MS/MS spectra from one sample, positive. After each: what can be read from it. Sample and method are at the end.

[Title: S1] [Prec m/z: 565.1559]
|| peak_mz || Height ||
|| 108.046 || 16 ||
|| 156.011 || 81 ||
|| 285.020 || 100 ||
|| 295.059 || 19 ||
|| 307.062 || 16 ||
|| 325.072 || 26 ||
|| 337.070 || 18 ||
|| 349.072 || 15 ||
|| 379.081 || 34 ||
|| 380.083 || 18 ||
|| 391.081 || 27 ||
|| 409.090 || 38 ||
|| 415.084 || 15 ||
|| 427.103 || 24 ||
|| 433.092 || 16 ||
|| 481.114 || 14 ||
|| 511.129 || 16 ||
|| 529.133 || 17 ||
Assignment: [M+H]+ of C26H28O14; probably Isoschaftoside, O=c1cc(-c2ccc(O)cc2)oc2c(C3OC(CO)C(O)C(O)C3O)c(O)c(C3OCC(O)C(O)C3O)c(O)c12 or a near isomer. Retention time: 3.6 min.
Chance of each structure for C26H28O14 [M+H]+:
  Isoschaftoside, O=c1cc(-c2ccc(O)cc2)oc2c(C3OC(CO)C(O)C(O)C3O)c(O)c(C3OCC(O)C(O)C3O)c(O)c12 18%
  Schaftoside, O=c1cc(-c2ccc(O)cc2)oc2c(C3OCC(O)C(O)C3O)c(O)c(C3OC(CO)C(O)C(O)C3O)c(O)c12 15%
  Apigenin 6-C-glucoside 8-C-arabinoside, O=c1cc(-c2ccc(O)cc2)oc2c(C3OC(CO)C(O)C3O)c(O)c(C3OC(CO)C(O)C(O)C3O)c(O)c12 5%
  other 62%
Peak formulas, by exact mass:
  m/z 529.133 C26H25O12+ loss of 2 H2O
  m/z 481.114 C25H21O10+ loss of CH8O4
  m/z 349.072 C13H17O11+
  m/z 337.070 C19H13O6+
  m/z 295.059 C17H11O5+

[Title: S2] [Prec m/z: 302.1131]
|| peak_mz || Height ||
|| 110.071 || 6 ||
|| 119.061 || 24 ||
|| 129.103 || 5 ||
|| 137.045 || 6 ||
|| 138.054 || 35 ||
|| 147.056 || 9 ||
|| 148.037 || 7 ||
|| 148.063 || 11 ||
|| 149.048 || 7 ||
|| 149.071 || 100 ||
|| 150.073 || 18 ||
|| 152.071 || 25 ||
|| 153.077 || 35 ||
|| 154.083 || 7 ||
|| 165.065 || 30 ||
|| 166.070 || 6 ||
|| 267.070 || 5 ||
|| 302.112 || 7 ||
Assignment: Tentatively Cc1ncc(CO)c(C=NNc2ccc(C(=O)O)cc2)c1O (C15H15N3O4, [M+H]+). Retention time: 3.7 min.
Chance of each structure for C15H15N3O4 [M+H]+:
  Cc1ncc(CO)c(C=NNc2ccc(C(=O)O)cc2)c1O 51%
  Cc1ncc(CO)c(C=NN=Cc2ccc(O)c(O)c2)c1O 6%
  Cc1ncc(CO)c(C=NNC(=O)c2ccc(O)cc2)c1O 4%
  Cc1ncc(CO)c(C=NNc2cccc(C(=O)O)c2)c1O 3%
  other 36%
Peak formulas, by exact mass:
  m/z 302.112 C15H16N3O4+ precursor
  m/z 165.065 C8H9N2O2+
  m/z 152.071 C8H10NO2+
  m/z 149.071 C8H9N2O+
  m/z 148.037 C3H6N3O4+
  m/z 147.056 C8H7N2O+
  m/z 138.054 C7H8NO2+
  m/z 119.061 C7H7N2+
  m/z 110.071 C5H8N3+

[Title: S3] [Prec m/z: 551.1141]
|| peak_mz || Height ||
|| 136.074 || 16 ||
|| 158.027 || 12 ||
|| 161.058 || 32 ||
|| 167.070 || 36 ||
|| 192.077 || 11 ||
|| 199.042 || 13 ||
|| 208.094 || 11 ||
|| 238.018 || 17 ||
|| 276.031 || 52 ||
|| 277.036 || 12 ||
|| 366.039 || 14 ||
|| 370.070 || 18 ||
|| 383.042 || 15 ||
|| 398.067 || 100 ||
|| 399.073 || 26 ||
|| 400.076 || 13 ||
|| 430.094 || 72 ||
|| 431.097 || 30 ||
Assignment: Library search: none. Tentative formulas, best first: C15H29N4O14P2+, score 0.18. Retention time: 3.8 min.

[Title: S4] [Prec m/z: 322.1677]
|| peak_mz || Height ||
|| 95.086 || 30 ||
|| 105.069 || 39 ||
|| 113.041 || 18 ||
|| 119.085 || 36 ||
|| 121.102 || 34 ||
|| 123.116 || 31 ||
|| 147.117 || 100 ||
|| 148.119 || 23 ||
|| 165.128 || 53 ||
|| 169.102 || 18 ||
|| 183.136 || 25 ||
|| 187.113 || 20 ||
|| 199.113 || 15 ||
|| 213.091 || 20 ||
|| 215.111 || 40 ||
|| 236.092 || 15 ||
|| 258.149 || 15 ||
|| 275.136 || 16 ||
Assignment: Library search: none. Tentative formulas, best first: C14H28NO5S+, score 0.25. Neutral losses: CH2O2 + H2O to 258.149. Low-mass fragments fit 121.102 C9H13+, 95.086 C7H11+. Retention time: 3.9 min.

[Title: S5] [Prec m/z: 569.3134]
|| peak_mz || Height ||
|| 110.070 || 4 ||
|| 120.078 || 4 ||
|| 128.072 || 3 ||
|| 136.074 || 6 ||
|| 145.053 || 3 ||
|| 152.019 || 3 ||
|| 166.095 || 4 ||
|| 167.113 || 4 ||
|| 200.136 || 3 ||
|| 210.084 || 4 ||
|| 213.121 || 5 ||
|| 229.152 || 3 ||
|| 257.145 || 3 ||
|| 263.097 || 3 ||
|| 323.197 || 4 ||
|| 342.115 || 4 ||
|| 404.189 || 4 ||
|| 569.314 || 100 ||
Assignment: Ion formula probably C24H50NaO13+. Another ion of the same compound would help confirm this. Retention time: 3.9 min.

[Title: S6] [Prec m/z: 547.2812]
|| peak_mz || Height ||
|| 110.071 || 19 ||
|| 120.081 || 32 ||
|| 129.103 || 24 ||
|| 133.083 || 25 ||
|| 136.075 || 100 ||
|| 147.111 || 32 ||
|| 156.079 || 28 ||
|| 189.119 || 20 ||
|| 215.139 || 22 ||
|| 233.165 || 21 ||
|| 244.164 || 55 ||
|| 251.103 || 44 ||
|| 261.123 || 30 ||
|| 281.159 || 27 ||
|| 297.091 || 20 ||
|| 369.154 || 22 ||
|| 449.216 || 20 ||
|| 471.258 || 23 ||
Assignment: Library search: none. No formula scored well. Low-mass fragments fit 147.111 C6H15N2O2+, 129.103 C6H13N2O+. Retention time: 3.9 min.

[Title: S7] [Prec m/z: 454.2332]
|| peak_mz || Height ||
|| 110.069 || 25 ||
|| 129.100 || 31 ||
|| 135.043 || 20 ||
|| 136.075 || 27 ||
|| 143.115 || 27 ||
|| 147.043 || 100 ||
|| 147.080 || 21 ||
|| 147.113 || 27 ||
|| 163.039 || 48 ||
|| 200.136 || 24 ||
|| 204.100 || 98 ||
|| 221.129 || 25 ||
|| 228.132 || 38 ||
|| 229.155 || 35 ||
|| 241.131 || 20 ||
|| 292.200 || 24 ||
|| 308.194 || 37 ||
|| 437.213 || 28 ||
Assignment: Ion formula probably C25H32N3O5+. Retention time: 4.0 min.
Peak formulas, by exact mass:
  m/z 308.194 C16H26N3O3+
  m/z 292.200 C16H26N3O2+
  m/z 229.155 C11H21N2O3+
  m/z 228.132 C10H18N3O3+
  m/z 204.100 C12H14NO2+
  m/z 163.039 C9H7O3+
  m/z 147.113 C6H15N2O2+
  m/z 147.080 C10H11O+
  m/z 147.043 C9H7O2+
  m/z 136.075 C8H10NO+
  m/z 135.043 C8H7O2+
  m/z 129.100 C6H13N2O+
  m/z 110.069 C5H8N3+

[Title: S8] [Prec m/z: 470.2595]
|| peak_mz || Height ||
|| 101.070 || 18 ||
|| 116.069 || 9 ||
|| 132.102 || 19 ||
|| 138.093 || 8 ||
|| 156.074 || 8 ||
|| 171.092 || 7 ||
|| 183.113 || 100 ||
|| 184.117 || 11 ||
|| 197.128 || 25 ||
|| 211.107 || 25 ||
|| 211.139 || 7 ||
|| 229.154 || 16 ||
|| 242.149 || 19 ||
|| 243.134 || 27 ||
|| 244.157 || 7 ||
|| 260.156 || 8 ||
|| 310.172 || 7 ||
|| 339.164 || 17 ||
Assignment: Ion C21H36N5O7+, likely [M+H]+ of C21H35N5O7; structure open. Retention time: 4.0 min.
Chance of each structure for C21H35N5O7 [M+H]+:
  CC(C)CC(NC(=O)C(CCC(N)=O)NC(=O)C(NC(=O)C1CCC(=O)N1)C(C)C)C(=O)O (in silico) 8%
  CCC(C)C(NC(=O)C(CCC(N)=O)NC(=O)C(NC(=O)C1CCC(=O)N1)C(C)C)C(=O)O (in silico) 7%
  other 85%
Peak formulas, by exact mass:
  m/z 339.164 C15H23N4O5+
  m/z 244.157 C13H18N5+
  m/z 243.134 C11H19N2O4+
  m/z 242.149 C11H20N3O3+
  m/z 229.154 C11H21N2O3+
  m/z 211.139 C6H19N4O4+
  m/z 211.107 C10H15N2O3+
  m/z 197.128 C10H17N2O2+
  m/z 183.113 C9H15N2O2+
  m/z 171.092 C11H11N2+
  m/z 132.102 C6H14NO2+
  m/z 116.069 C5H10NO2+
  m/z 101.070 C4H9N2O+

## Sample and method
Organisms in the study include: Homo sapiens, Rattus norvegicus
Mass spectrometer: maXis
Preparation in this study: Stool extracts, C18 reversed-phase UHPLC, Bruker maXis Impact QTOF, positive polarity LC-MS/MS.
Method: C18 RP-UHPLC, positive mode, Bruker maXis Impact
Material: stool
Dataset: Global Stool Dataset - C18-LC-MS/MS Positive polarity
Tags: Stool
Repository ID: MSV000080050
